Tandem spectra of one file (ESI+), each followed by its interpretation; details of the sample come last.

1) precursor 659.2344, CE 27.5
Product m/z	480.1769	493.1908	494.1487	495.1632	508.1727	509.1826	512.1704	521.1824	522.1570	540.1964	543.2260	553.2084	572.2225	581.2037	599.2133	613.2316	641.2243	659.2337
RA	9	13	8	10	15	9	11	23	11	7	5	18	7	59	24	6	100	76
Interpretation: Likely Cc1c(CCC(=O)O)c2cc3[nH]c(cc4nc(cc5nc(cc1[nH]2)C(=O)C5(C)CC(=O)O)C(=O)C4(C)CC(=O)O)c(C)c3CCC(=O)O (C34H34N4O10, [M+H]+). Class: Tetrapyrroles and derivatives. (p = 0.71).
Peak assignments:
659.2337 C34H35N4O10+ precursor
641.2243 C34H33N4O9+
613.2316 C33H33N4O8+
599.2133 C32H31N4O8+
581.2037 C32H29N4O7+
522.1570 C31H24NO7+
512.1704 C30H26NO7+
508.1727 C26H26N3O8+
493.1908 C31H27NO5+•
480.1769 C25H26N3O7+
Candidates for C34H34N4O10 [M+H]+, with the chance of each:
71% Cc1c(CCC(=O)O)c2cc3[nH]c(cc4nc(cc5nc(cc1[nH]2)C(=O)C5(C)CC(=O)O)C(=O)C4(C)CC(=O)O)c(C)c3CCC(=O)O
29% other

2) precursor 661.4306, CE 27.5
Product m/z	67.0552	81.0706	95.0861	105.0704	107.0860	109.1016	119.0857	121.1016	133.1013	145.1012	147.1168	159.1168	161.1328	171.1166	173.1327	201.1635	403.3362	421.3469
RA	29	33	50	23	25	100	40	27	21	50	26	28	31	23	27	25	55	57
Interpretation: Ion C38H61O9+, likely [M+H]+ of C38H60O9; structure open. Class: Prenol lipids. (p = 0.76).
Peak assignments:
421.3469 C30H45O+
403.3362 C30H43+
201.1635 C15H21+
173.1327 C13H17+
171.1166 C13H15+
161.1328 C12H17+
159.1168 C12H15+
147.1168 C11H15+
145.1012 C11H13+
133.1013 C10H13+
121.1016 C9H13+
119.0857 C9H11+
109.1016 C8H13+
107.0860 C8H11+
105.0704 C8H9+
95.0861 C7H11+
81.0706 C6H9+
67.0552 C5H7+

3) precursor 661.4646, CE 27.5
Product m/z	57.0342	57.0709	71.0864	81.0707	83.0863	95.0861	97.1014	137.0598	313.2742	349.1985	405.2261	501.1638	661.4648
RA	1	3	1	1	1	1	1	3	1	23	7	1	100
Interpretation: [M+Na]+ of C37H66O8; a weak lead is CCCCCC(O)C=CC1C(O)CC(O)C1CC=CCC(=O)OC(CO)COC(=O)CCCCCCCCCCCCC(C)C or something close to it. Class: Fatty Acyls. (p = 0.51).
Peak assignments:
661.4648 C37H66NaO8+ precursor
405.2261 C21H34NaO6+
349.1985 C18H30NaO5+
137.0598 C8H9O2+
71.0864 C5H11+
57.0709 C4H9+
Candidates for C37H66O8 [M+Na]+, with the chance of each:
16% CCCCCC(O)C=CC1C(O)CC(O)C1CC=CCC(=O)OCC(O)COC(=O)CCCCCCCCCCCCC(C)C
9% CCCCCCCCCCCCCCCC(=O)OCC(O)COC(=O)CC=CCC1C(O)CC(O)C1C=CC(O)CCCCC
3% CCCCCC(O)C=CC1C(O)CC(O)C1CC=CCC(=O)OC(CO)COC(=O)CCCCCCCCCCCCC(C)C
3% CCCCCCCCCCCCCCCC(=O)OCC(CO)OC(=O)CC=CCC1C(O)CC(O)C1C=CC(O)CCCCC
69% other

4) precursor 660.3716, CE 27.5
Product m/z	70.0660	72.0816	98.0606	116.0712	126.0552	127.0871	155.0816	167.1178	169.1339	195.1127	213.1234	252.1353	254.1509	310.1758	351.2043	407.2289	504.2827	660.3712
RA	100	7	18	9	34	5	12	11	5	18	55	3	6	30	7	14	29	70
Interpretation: Ion formula probably C32H50N7O8+. This spectrum alone may not be enough to confirm it. (p = 0.76).
Peak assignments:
660.3712 C32H50N7O8+ precursor
504.2827 C25H38N5O6+
407.2289 C20H31N4O5+
310.1758 C15H24N3O4+
254.1509 C12H20N3O3+
213.1234 C10H17N2O3+
195.1127 C10H15N2O2+
169.1339 C9H17N2O+
167.1178 C9H15N2O+
155.0816 C7H11N2O2+
127.0871 C6H11N2O+
126.0552 C6H8NO2+
116.0712 C5H10NO2+
98.0606 C5H8NO+
72.0816 C4H10N+
70.0660 C4H8N+
Candidates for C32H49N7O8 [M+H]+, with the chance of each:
11% CC(C)CC(N)C(=O)NC(CCC(N)=O)C(=O)NC(Cc1ccccc1)C(=O)N1CCCC1C(=O)NC(C(=O)NCC(=O)O)C(C)C (in silico)
89% other

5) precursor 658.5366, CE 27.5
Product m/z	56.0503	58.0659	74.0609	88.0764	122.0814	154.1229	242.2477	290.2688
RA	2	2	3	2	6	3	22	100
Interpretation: Candidate ion formulas, none certain: C36H72N3O7+ (score 0.62, explains 83%). Under C36H72N3O7+: main product ions: 290.2688 C16H36NO3+, 242.2477 C15H32NO+, 122.0814 C4H12NO3+.

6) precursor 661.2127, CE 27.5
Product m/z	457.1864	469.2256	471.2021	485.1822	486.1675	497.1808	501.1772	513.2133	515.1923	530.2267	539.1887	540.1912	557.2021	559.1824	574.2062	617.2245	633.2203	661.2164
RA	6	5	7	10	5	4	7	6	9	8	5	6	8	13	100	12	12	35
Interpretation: Neutral losses: CO to 633.2203, CO2 to 617.2245, C6H8O6 to 485.1822.

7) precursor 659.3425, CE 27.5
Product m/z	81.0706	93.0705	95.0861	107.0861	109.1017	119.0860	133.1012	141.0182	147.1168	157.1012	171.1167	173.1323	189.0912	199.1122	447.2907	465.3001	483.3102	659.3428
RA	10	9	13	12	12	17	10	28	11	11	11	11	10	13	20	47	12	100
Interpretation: Neutral losses: C6H8O6 to 483.3102. Low-mass fragments fit 173.1323 C13H17+, 171.1167 C13H15+, 157.1012 C12H13+, 147.1168 C11H15+, 133.1012 C10H13+, 119.0860 C9H11+, 109.1017 C8H13+, 107.0861 C8H11+, 95.0861 C7H11+, 93.0705 C7H9+, 81.0706 C6H9+.

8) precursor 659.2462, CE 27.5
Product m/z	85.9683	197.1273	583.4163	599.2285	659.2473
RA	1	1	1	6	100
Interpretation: Ion formula probably C35H40NaO11+. (p = 0.71).
Peak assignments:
659.2473 C35H40NaO11+ precursor
599.2285 C35H35O9+

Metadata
Species named by the depositors: Astragalus membranaceus
MS platform: Q Exactive
Data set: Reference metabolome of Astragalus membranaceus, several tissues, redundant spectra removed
